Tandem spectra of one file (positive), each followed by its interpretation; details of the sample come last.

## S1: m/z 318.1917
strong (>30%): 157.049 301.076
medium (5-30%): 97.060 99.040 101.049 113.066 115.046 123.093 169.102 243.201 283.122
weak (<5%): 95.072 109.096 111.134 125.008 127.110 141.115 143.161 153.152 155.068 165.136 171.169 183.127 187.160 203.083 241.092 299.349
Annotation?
Composition C15H28NO6+; not identified further. A better scan would help confirm this. Some main peaks are unassigned, so the spectrum may be mixed. It comes off at 650 s.

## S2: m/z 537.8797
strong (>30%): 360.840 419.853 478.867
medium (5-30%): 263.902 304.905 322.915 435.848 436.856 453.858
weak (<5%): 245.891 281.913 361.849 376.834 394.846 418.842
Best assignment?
Reads as inorganic or metal-containing ion. It comes off at 655 s.

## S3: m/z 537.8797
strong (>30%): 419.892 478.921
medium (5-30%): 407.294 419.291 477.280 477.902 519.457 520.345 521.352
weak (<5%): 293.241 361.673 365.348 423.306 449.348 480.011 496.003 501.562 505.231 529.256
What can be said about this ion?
Reads as inorganic or metal-containing ion. A better scan would help confirm this. It comes off at 656 s.

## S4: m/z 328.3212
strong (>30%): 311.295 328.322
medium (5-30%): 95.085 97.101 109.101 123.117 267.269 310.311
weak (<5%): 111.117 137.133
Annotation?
[M+H]+ of C20H41NO2; probably NAE 18:0, CCCCCCCCCCCCCCCCCC(=O)NCCO or a near isomer. It comes off at 656 s.
Chance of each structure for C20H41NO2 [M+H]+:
  NAE 18:0, CCCCCCCCCCCCCCCCCC(=O)NCCO (0.70)
  something else (0.30)
Assigned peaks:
  328.322: precursor
  311.295: C20H39O2+ (loss of NH3)
  310.311: C20H40NO+ (loss of H2O)
  267.269: C18H35O+ (loss of C2H7NO)
  123.117: C9H15+
  109.101: C8H13+
  97.101: C7H13+
  95.085: C7H11+

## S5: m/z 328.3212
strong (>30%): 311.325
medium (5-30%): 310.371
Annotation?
Tentative composition C20H42NO2+. Some main peaks are unassigned, so the spectrum may be mixed. It comes off at 657 s.

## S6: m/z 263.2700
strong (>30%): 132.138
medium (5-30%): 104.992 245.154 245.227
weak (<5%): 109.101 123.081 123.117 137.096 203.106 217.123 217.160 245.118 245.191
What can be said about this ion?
Tentative composition C14H35N2O2+. It comes off at 657 s.
Assigned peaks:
  132.138: C7H18NO+

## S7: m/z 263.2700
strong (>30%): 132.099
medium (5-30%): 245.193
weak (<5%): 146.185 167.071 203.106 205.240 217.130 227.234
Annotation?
Tentative composition C14H35N2O2+. A better scan would help confirm this. Some main peaks are unassigned, so the spectrum may be mixed. It comes off at 657 s.

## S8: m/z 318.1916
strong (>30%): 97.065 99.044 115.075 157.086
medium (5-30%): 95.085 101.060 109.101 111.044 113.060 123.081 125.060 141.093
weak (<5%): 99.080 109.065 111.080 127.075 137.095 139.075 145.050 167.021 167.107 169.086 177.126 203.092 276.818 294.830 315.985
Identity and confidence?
Likely formula C15H24O6 ([M+NH4]+, ion C15H28NO6+). It comes off at 662 s.
Chance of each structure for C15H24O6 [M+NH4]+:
  CC=COC1C(C2COC(C)(C)O2)OC2OC(C)(C)OC21 (0.11)
  something else (0.89)
Assigned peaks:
  203.092: C9H15O5+
  169.086: C9H13O3+
  157.086: C8H13O3+
  145.050: C6H9O4+
  125.060: C7H9O2+
  123.081: C8H11O+
  115.075: C6H11O2+
  113.060: C6H9O2+
  111.044: C6H7O2+
  109.101: C8H13+
  101.060: C5H9O2+
  99.044: C5H7O2+
  97.065: C6H9O+
  95.085: C7H11+

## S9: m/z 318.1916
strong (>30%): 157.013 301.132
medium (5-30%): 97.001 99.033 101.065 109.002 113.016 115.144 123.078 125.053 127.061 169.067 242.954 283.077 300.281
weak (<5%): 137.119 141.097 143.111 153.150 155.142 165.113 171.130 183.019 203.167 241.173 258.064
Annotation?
Composition C15H28NO6+; not identified further. A better scan would help confirm this. Some main peaks are unassigned, so the spectrum may be mixed. It comes off at 663 s.

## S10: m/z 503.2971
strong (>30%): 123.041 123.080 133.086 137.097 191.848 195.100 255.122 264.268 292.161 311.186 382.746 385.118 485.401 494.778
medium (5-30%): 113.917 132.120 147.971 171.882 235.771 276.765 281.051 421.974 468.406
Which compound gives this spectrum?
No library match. No formula scored well. Fragments with one fitting formula: 133.086 C6H13O3+, 123.080 C8H11O+. Commonly read as 133.086 (polyethylene glycol unit), though other structures fit. It comes off at 663 s.

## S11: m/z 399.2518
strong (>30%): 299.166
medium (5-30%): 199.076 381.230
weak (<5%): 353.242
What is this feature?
Tentative composition C18H40O7P+. A better scan would help confirm this. Some main peaks are unassigned, so the spectrum may be mixed. It comes off at 666 s.

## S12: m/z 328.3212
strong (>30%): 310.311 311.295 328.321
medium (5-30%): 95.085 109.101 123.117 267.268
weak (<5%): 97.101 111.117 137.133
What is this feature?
[M+H]+ of C20H41NO2; probably NAE 18:0, CCCCCCCCCCCCCCCCCC(=O)NCCO or a near isomer. Likely class: Organonitrogen compounds. It comes off at 667 s.
Chance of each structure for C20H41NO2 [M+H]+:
  NAE 18:0, CCCCCCCCCCCCCCCCCC(=O)NCCO (0.70)
  something else (0.30)
Assigned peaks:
  328.321: precursor
  311.295: C20H39O2+ (loss of NH3)
  310.311: C20H40NO+ (loss of H2O)
  267.268: C18H35O+ (loss of C2H7NO)
  123.117: C9H15+
  111.117: C8H15+
  109.101: C8H13+
  97.101: C7H13+
  95.085: C7H11+

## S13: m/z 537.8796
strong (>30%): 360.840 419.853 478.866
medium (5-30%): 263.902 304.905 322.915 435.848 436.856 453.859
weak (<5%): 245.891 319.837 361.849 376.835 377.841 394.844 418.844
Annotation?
Reads as inorganic or metal-containing ion. It comes off at 667 s.

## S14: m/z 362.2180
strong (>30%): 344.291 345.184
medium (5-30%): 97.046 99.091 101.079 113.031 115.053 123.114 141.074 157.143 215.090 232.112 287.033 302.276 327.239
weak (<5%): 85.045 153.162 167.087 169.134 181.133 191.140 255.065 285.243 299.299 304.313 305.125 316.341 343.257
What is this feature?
Tentative composition C17H32NO7+. A better scan would help confirm this. It comes off at 672 s.

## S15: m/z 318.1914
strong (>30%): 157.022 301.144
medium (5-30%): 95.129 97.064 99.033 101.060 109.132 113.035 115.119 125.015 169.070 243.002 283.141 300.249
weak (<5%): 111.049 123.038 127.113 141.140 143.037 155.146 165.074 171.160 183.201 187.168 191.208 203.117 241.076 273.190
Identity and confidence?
Composition C15H28NO6+; not identified further. A better scan would help confirm this. Some main peaks are unassigned, so the spectrum may be mixed. It comes off at 675 s.

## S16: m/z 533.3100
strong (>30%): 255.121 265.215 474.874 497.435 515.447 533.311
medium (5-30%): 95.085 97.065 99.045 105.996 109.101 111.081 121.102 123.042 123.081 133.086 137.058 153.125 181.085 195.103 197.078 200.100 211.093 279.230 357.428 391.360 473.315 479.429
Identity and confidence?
Tentative composition C28H46NaO8+. A better scan would help confirm this. It comes off at 678 s.
Assigned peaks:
  533.311: precursor
  279.230: C16H32NaO2+
  265.215: C17H29O2+
  255.121: C11H20NaO5+
  197.078: C8H14NaO4+
  181.085: C10H13O3+
  153.125: C8H18NaO+
  137.058: C6H10NaO2+
  123.081: C8H11O+
  123.042: C5H8NaO2+
  121.102: C9H13+
  111.081: C7H11O+
  109.101: C8H13+
  99.045: C5H7O2+
  97.065: C6H9O+
  95.085: C7H11+

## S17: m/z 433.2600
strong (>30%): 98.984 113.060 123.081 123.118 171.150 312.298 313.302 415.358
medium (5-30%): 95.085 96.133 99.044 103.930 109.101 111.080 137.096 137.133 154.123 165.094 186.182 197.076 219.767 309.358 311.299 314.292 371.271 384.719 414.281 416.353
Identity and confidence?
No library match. No formula scored well. Fragments with one fitting formula: 171.150 C9H19N2O+, 154.123 C9H16NO+, 137.133 C10H17+, 137.096 C9H13O+, 123.081 C8H11O+, 113.060 C6H9O2+, 109.101 C8H13+, 95.085 C7H11+. It comes off at 679 s.

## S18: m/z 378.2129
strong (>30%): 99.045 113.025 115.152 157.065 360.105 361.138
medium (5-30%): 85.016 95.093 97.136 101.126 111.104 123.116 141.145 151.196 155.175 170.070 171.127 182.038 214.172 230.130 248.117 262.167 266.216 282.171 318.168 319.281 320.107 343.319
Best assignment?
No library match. No formula scored well. Fragments with one fitting formula: 123.116 C9H15+, 99.045 C5H7O2+. It comes off at 682 s.

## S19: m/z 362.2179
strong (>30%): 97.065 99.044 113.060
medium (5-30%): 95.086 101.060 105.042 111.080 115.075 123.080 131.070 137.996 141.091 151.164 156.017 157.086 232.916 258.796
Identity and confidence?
Likely formula C17H28O7 ([M+NH4]+, ion C17H32NO7+). It comes off at 682 s.
Assigned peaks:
  157.086: C8H13O3+
  141.091: C8H13O2+
  131.070: C6H11O3+
  123.080: C8H11O+
  115.075: C6H11O2+
  113.060: C6H9O2+
  111.080: C7H11O+
  101.060: C5H9O2+
  99.044: C5H7O2+
  97.065: C6H9O+
  95.086: C7H11+

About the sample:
Instrument: LTQ Velos ETD
Preparation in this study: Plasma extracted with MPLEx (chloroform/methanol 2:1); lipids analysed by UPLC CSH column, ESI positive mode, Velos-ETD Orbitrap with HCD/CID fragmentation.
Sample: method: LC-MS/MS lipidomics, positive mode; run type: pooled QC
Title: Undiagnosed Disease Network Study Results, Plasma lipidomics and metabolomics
